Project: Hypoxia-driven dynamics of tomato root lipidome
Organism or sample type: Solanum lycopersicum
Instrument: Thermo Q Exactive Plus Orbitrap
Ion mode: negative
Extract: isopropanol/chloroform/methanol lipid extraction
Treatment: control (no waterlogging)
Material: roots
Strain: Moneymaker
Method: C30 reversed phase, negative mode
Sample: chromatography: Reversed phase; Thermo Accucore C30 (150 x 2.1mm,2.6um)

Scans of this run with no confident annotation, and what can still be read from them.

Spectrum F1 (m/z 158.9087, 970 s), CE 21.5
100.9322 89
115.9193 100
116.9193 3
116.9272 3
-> Likely inorganic or metal-containing ion. (p = 0.80) The spectrum may be mixed.

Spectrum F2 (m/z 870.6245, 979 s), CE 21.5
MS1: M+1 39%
194.0403 6
255.2327 38 C16H31O2-
279.2330 100 C18H31O2-
714.5065 44 C39H73NO8P- loss of C9H16O2
826.5939 10
870.6250 100 C48H89NO10P- (precursor)
-> A weak lead: PS 42:2, C48H90NO10P, [M-H]-. (p = 0.60)

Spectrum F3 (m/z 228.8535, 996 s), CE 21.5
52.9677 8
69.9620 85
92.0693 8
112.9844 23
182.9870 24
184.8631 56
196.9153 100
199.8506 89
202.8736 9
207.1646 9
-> Likely inorganic or metal-containing ion. (p = 0.80) The spectrum may be mixed.

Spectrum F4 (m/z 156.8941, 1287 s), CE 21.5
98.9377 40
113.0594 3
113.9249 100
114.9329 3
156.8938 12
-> Likely inorganic or metal-containing ion. (p = 0.80) The spectrum may be mixed.

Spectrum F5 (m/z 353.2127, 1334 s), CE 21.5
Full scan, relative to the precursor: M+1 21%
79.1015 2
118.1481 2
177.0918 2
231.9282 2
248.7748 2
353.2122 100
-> Best ion formula, uncertain: C23H29O3-.

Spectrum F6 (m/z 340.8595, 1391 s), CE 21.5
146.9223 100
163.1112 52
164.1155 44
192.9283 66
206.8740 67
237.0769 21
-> Likely inorganic or metal-containing ion. (p = 0.80) The spectrum may be mixed.

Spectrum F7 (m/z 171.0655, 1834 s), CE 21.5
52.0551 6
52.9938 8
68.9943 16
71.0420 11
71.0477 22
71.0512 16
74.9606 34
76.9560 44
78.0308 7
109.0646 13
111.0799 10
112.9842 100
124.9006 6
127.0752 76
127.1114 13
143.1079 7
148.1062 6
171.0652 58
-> Mass differences fit CO2 to 127.0752. The spectrum may be mixed.

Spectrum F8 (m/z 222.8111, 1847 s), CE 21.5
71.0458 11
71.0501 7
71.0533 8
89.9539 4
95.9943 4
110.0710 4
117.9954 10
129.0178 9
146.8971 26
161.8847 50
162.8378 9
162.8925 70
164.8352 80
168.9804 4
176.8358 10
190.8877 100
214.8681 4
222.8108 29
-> Likely inorganic or metal-containing ion. (p = 0.65) The spectrum may be mixed.

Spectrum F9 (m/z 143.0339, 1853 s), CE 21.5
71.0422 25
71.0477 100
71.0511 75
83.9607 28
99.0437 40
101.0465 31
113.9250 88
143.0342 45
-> Best ion formula, uncertain: C6H7O4-. Some main peaks are unassigned, so the spectrum may be mixed. The spectrum may be mixed.

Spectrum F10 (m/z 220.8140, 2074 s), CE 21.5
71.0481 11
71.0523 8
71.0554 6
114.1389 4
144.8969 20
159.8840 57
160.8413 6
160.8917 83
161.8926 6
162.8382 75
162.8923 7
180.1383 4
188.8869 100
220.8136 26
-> Likely inorganic or metal-containing ion. (p = 0.80) The spectrum may be mixed.

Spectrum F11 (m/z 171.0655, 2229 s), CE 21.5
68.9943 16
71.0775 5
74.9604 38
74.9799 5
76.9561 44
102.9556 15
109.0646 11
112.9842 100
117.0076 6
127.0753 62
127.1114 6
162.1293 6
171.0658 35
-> Mass differences fit CO2 to 127.0753. The spectrum may be mixed.

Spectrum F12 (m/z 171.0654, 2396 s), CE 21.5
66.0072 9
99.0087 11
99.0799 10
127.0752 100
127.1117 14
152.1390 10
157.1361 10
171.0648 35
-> Mass differences fit CO2 to 127.0752.
